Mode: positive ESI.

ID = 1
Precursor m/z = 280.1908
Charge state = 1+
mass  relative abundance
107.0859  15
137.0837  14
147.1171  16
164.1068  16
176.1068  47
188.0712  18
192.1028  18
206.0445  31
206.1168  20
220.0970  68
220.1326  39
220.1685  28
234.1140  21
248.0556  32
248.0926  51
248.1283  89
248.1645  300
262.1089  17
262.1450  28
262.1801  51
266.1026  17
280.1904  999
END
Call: Ion formula probably C16H26NO3+. Elutes at 6.0 min.
Fragment ions: 107.0859 C8H11+; 147.1171 C11H15+; 164.1068 C10H14NO+; 176.1068 C11H14NO+; 192.1028 C11H14NO2+ loss of C5H12O; 248.1645 C15H22NO2+ loss of CH4O; 262.1801 C16H24NO2+ loss of H2O; 280.1904 precursor

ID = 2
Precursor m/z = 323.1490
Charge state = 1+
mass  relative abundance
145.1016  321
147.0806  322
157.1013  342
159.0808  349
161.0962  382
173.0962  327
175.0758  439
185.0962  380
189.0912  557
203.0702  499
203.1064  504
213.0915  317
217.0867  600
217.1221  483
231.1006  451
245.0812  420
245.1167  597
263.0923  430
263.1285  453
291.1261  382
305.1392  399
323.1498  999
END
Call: Ion C17H23O6+, likely [M+H]+ of C17H22O6; structure open. Elutes at 6.0 min.
Fragment ions: 145.1016 C11H13+; 147.0806 C10H11O+; 157.1013 C12H13+; 159.0808 C11H11O+; 161.0962 C11H13O+; 173.0962 C12H13O+; 175.0758 C11H11O2+; 185.0962 C13H13O+; 189.0912 C12H13O2+; 203.0702 C12H11O3+; 203.1064 C13H15O2+; 213.0915 C14H13O2+; 217.0867 C13H13O3+; 217.1221 C14H17O2+; 245.0812 C14H13O4+ loss of C3H10O2; 263.0923 C14H15O5+ loss of C3H8O; 263.1285 C15H19O4+ loss of C2H4O2; 305.1392 C17H21O5+ loss of H2O; 323.1498 precursor

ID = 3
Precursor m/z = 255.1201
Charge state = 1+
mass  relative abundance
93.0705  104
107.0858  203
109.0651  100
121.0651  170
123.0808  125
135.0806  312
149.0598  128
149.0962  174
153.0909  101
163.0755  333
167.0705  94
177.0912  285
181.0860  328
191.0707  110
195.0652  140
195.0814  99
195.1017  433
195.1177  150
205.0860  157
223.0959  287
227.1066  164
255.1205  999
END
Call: Ion C11H20NaO5+, likely [M+Na]+ of C11H20O5; structure open. Another ion of the same compound would help confirm this. Elutes at 6.1 min.
Fragment ions: 93.0705 C7H9+; 107.0858 C8H11+; 109.0651 C7H9O+; 121.0651 C8H9O+; 123.0808 C8H11O+; 135.0806 C9H11O+; 149.0598 C9H9O2+; 149.0962 C10H13O+; 153.0909 C9H13O2+; 163.0755 C10H11O2+ loss of CH9NaO3; 167.0705 C9H11O3+ loss of C2H9NaO2; 177.0912 C11H13O2+ loss of H7NaO3; 181.0860 C10H13O3+ loss of CH7NaO2; 195.1017 C11H15O3+ loss of H5NaO2; 255.1205 precursor

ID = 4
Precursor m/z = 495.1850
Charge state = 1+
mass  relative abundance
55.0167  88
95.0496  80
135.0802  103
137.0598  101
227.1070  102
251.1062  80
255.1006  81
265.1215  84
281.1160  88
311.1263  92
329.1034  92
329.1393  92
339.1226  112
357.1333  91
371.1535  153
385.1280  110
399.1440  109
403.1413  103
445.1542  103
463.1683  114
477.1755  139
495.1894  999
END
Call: Ion formula probably C24H31O11+. This scan alone may not settle the call. Elutes at 6.1 min.
Fragment ions: 95.0496 C6H7O+; 135.0802 C9H11O+; 137.0598 C8H9O2+; 227.1070 C15H15O2+; 329.1034 C18H17O6+; 329.1393 C19H21O5+; 357.1333 C20H21O6+; 399.1440 C22H23O7+ loss of C2H8O4; 403.1413 C21H23O8+ loss of C3H8O3; 477.1755 C24H29O10+ loss of H2O; 495.1894 precursor

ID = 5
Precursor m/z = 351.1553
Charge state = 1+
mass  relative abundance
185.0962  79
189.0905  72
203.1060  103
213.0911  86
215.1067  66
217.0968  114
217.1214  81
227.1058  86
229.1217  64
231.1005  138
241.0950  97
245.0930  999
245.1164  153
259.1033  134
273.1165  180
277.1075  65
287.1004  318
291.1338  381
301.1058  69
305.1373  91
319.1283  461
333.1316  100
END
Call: Precursor loses C2H4O2 to 291.1338. Formula: undetermined. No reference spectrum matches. Elutes at 6.1 min.

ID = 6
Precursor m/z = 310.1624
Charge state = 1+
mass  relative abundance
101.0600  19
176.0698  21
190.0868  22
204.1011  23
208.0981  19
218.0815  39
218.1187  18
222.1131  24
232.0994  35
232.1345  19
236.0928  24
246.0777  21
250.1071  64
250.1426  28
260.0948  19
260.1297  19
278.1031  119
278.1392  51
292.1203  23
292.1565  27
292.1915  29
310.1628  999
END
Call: Ion formula C14H25NNaO5+; adduct and structure open. Another ion of the same compound would help confirm this. Elutes at 6.1 min.

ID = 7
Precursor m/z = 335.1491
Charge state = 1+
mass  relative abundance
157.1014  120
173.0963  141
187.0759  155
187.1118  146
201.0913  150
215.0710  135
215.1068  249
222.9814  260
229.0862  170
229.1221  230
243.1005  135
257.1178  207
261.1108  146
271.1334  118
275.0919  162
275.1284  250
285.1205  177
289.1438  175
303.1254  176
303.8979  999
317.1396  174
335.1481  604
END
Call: Ion formula probably C18H23O6+. Elutes at 6.2 min.
Fragment ions: 157.1014 C12H13+; 173.0963 C12H13O+; 187.0759 C12H11O2+; 187.1118 C13H15O+; 201.0913 C13H13O2+; 215.0710 C13H11O3+; 215.1068 C14H15O2+; 229.0862 C14H13O3+; 229.1221 C15H17O2+; 257.1178 C16H17O3+ loss of C2H6O3; 271.1334 C17H19O3+ loss of CH2O2 + H2O; 275.0919 C15H15O5+ loss of C3H8O; 275.1284 C16H19O4+ loss of C2H4O2; 289.1438 C17H21O4+ loss of CH2O2; 317.1396 C18H21O5+ loss of H2O; 335.1481 precursor

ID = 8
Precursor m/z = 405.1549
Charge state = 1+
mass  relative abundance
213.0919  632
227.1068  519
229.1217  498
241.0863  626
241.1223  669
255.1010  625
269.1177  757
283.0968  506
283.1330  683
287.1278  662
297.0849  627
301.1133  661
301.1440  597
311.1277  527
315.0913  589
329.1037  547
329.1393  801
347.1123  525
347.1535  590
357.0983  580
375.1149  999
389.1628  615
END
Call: Ion formula probably C21H25O8+. Another ion of the same compound would help confirm this. Elutes at 6.2 min.
Fragment ions: 213.0919 C14H13O2+; 227.1068 C15H15O2+; 241.0863 C15H13O3+; 241.1223 C16H17O2+; 269.1177 C17H17O3+; 283.0968 C17H15O4+; 283.1330 C18H19O3+; 287.1278 C17H19O4+; 301.1440 C18H21O4+; 329.1037 C18H17O6+ loss of C3H8O2; 329.1393 C19H21O5+ loss of C2H4O3; 357.0983 C19H17O7+ loss of C2H8O

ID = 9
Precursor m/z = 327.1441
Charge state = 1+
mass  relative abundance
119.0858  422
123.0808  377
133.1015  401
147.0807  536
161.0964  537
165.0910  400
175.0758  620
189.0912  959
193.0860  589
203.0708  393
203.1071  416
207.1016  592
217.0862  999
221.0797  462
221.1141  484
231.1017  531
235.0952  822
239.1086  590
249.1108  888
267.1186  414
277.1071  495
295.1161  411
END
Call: Ion C16H23O7+, likely [M+H]+ of C16H22O7; structure open. Elutes at 6.2 min.
Fragment ions: 119.0858 C9H11+; 123.0808 C8H11O+; 133.1015 C10H13+; 147.0807 C10H11O+; 161.0964 C11H13O+; 165.0910 C10H13O2+; 175.0758 C11H11O2+; 189.0912 C12H13O2+; 193.0860 C11H13O3+; 203.1071 C13H15O2+; 207.1016 C12H15O3+; 217.0862 C13H13O3+; 231.1017 C14H15O3+ loss of C2H8O4; 277.1071 C15H17O5+ loss of CH6O2

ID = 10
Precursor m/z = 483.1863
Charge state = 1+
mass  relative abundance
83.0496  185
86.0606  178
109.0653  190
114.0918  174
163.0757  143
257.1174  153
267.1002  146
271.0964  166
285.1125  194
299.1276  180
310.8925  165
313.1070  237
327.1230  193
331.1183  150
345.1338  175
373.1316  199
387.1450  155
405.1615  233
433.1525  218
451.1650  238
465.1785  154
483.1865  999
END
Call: Ion formula C23H31O11+; adduct and structure open. Another ion of the same compound would help confirm this. Elutes at 6.2 min.
Fragment ions: 83.0496 C5H7O+; 109.0653 C7H9O+; 163.0757 C10H11O2+; 257.1174 C16H17O3+; 271.0964 C16H15O4+; 285.1125 C17H17O4+; 331.1183 C18H19O6+; 345.1338 C19H21O6+; 387.1450 C21H23O7+ loss of C2H8O4; 483.1865 precursor

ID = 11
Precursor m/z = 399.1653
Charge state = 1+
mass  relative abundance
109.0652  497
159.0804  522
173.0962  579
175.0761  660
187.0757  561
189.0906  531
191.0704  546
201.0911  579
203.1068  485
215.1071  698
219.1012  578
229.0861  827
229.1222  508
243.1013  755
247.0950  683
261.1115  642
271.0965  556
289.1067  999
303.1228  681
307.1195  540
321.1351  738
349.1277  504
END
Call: Ion formula probably C19H27O9+. Elutes at 6.3 min.
Fragment ions: 109.0652 C7H9O+; 159.0804 C11H11O+; 173.0962 C12H13O+; 175.0761 C11H11O2+; 187.0757 C12H11O2+; 189.0906 C12H13O2+; 191.0704 C11H11O3+; 201.0911 C13H13O2+; 203.1068 C13H15O2+; 215.1071 C14H15O2+; 229.1222 C15H17O2+; 271.0965 C16H15O4+; 303.1228 C17H19O5+ loss of C2H8O4; 307.1195 C16H19O6+ loss of C3H8O3; 321.1351 C17H21O6+ loss of C2H6O3

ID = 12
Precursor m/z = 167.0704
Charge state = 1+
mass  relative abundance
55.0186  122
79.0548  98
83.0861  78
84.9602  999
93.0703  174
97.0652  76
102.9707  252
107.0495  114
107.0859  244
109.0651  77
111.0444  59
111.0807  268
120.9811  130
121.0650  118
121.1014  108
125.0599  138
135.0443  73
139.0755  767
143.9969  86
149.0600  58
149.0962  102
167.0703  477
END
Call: Ion formula C9H11O3+; adduct and structure open. Elutes at 6.3 min.
Fragment ions: 55.0186 C3H3O+; 79.0548 C6H7+ loss of C3H4O3; 83.0861 C6H11+ loss of C3O3; 93.0703 C7H9+ loss of C2H2O3; 97.0652 C6H9O+ loss of C3H2O2; 107.0495 C7H7O+ loss of C2H4O2; 109.0651 C7H9O+ loss of C2H2O2; 111.0444 C6H7O2+ loss of C3H4O; 111.0807 C7H11O+ loss of C2O2; 121.0650 C8H9O+ loss of CH2O2; 125.0599 C7H9O2+ loss of C2H2O; 135.0443 C8H7O2+ loss of CH4O; 139.0755 C8H11O2+ loss of CO; 149.0600 C9H9O2+ loss of H2O; 167.0703 precursor

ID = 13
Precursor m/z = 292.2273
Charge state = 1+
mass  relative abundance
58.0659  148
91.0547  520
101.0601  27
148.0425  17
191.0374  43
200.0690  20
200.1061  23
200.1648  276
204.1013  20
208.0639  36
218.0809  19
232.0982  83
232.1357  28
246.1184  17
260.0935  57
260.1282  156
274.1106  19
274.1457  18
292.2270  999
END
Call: Low-mass fragments fit 101.0601 C5H9O2+, 91.0547 C7H7+. Possible markers: 91.0547 (benzyl or tropylium). Formula: undetermined. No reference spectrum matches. Elutes at 6.3 min.

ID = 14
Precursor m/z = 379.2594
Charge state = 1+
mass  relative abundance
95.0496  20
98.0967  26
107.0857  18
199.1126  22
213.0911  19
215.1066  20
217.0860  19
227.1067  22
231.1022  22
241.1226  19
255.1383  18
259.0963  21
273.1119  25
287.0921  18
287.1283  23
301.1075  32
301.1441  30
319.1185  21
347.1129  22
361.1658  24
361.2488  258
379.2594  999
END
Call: Precursor loses H2O to 361.2488. Ranked ion formulas (unconfirmed): C21H35N2O4+ 0.91. The first would be C21H34N2O4 as [M+H]+. Assuming C21H35N2O4+: main product ions: 361.2488 C21H33N2O3+, 199.1126 C14H15O+, 107.0857 C8H11+, 98.0967 C6H12N+, 95.0496 C6H7O+. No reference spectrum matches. Elutes at 6.3 min.

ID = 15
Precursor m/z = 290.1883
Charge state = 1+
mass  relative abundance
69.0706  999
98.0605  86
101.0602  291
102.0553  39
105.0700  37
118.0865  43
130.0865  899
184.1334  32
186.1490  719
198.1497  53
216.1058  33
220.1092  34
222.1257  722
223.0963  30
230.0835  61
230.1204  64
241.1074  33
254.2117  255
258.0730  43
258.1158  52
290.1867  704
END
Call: Precursor loses HCl to 254.2117, C5H8 to 222.1257. Low-mass fragments fit 130.0865 C6H12NO2+, 101.0602 C5H9O2+, 98.0605 C5H8NO+, 69.0706 C5H9+. Ranked ion formulas (unconfirmed): C14H29NO3P+ 0.44; C15H29ClNO2+ 0.08. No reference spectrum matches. Elutes at 6.4 min.

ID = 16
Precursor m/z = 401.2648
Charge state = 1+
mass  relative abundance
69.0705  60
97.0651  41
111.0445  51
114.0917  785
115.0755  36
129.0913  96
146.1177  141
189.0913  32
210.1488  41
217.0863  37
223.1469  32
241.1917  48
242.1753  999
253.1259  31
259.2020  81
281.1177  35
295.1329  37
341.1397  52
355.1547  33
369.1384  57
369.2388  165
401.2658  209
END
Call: Tentatively COC(=O)CCCCCNC(=O)CCCCC(=O)NCCCCCC(=O)OC or a related isomer (C20H36N2O6, [M+H]+). Likely class: Fatty Acyls. Elutes at 6.4 min.
Fragment ions: 69.0705 C5H9+; 97.0651 C6H9O+; 111.0445 C6H7O2+; 114.0917 C6H12NO+; 129.0913 C7H13O2+; 146.1177 C7H16NO2+; 210.1488 C12H20NO2+; 241.1917 C13H25N2O2+; 242.1753 C13H24NO3+; 259.2020 C13H27N2O3+; 369.2388 C19H33N2O5+ loss of CH4O; 401.2658 precursor

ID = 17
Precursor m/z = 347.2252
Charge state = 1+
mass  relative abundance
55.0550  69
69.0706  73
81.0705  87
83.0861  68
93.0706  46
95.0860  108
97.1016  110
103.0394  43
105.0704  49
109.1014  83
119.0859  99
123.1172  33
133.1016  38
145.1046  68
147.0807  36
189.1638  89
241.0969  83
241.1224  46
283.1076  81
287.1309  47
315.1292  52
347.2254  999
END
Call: Ranked ion formulas (unconfirmed): C18H35O4S+ 0.89. The first would be C18H34O4S as [M+H]+. Assuming C18H35O4S+: main product ions: 189.1638 C14H21+, 147.0807 C10H11O+, 145.1046 C8H17S+, 133.1016 C10H13+, 123.1172 C9H15+, 119.0859 C9H11+, 109.1014 C8H13+, 105.0704 C8H9+, 103.0394 C4H7O3+, 97.1016 C7H13+, 95.0860 C7H11+, 93.0706 C7H9+, 83.0861 C6H11+, 81.0705 C6H9+, 69.0706 C5H9+, 55.0550 C4H7+. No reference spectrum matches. Elutes at 6.4 min.

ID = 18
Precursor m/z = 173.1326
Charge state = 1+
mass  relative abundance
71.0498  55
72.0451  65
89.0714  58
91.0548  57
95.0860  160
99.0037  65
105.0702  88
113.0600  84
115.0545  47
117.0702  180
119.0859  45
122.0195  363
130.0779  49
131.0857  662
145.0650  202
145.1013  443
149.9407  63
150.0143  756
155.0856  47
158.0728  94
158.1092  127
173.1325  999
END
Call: Ion formula C13H17+; adduct and structure open. Elutes at 6.5 min.
Fragment ions: 91.0548 C7H7+ loss of C6H10; 95.0860 C7H11+ loss of C6H6; 105.0702 C8H9+ loss of C5H8; 115.0545 C9H7+ loss of C4H10; 117.0702 C9H9+ loss of C4H8; 119.0859 C9H11+ loss of C4H6; 131.0857 C10H11+ loss of C3H6; 145.1013 C11H13+ loss of C2H4; 158.1092 C12H14+•; 173.1325 precursor

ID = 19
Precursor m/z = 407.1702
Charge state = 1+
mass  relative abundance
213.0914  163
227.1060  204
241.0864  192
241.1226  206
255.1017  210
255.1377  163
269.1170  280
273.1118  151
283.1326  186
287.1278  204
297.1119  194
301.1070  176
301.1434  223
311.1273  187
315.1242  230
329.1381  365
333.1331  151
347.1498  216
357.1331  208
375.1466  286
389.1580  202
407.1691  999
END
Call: Ion formula C21H27O8+; adduct and structure open. Elutes at 6.5 min.

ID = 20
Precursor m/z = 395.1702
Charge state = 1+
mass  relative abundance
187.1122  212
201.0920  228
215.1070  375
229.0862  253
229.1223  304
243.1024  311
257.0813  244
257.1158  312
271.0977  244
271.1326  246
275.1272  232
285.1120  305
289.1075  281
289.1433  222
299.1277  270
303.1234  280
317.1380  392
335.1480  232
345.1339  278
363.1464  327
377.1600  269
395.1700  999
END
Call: Ion C20H27O8+, likely [M+H]+ of C20H26O8; structure open. Elutes at 6.5 min.
Fragment ions: 187.1122 C13H15O+; 201.0920 C13H13O2+; 215.1070 C14H15O2+; 229.0862 C14H13O3+; 229.1223 C15H17O2+; 243.1024 C15H15O3+; 289.1075 C16H17O5+; 303.1234 C17H19O5+ loss of C3H8O3; 345.1339 C19H21O6+ loss of CH6O2; 377.1600 C20H25O7+ loss of H2O; 395.1700 precursor

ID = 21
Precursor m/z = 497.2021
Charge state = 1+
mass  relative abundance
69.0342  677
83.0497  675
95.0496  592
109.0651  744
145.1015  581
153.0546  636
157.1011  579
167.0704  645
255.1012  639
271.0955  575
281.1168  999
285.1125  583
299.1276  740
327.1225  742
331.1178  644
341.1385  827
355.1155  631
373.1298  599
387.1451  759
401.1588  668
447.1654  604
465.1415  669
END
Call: Ion formula probably C24H33O11+. Elutes at 6.7 min.
Fragment ions: 69.0342 C4H5O+; 83.0497 C5H7O+; 95.0496 C6H7O+; 109.0651 C7H9O+; 145.1015 C11H13+; 153.0546 C8H9O3+; 157.1011 C12H13+; 167.0704 C9H11O3+; 285.1125 C17H17O4+; 331.1178 C18H19O6+; 387.1451 C21H23O7+; 447.1654 C23H27O9+ loss of CH6O2

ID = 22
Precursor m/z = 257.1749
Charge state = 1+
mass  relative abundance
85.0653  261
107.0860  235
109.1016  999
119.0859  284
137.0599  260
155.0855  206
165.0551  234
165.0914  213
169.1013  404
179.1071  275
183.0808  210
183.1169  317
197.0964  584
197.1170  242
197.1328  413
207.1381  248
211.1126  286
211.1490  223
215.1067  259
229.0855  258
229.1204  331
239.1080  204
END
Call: Ion C14H25O4+, likely [M+H]+ of C14H24O4; structure open. Elutes at 6.7 min.
Fragment ions: 85.0653 C5H9O+; 107.0860 C8H11+; 109.1016 C8H13+; 119.0859 C9H11+; 137.0599 C8H9O2+; 155.0855 C12H11+; 169.1013 C13H13+ loss of CH12O4; 179.1071 C11H15O2+ loss of C3H10O2; 197.1170 C11H17O3+ loss of C3H8O; 207.1381 C13H19O2+ loss of CH6O2

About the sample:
Source given for the study: dissolved organic matter
Mass spectrometer: Q Exactive Plus
Preparation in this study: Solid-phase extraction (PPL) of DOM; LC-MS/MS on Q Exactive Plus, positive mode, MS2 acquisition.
Study design: An interlaboratory study of dissolved organic matter (DOM) analysed by LC-MS/MS. Sample types appear to include a DOM extract (A), dilutions or mixtures with M (A5M, A15M, A45M), M alone, and a solid-phase extraction blank. Triplicate injections per sample.
Sample metadata: material: dissolved organic matter, PPL extract
Project: NIOZ data for DOM interlaboratory study
Tags: NIOZ DOM interlaboratory study data
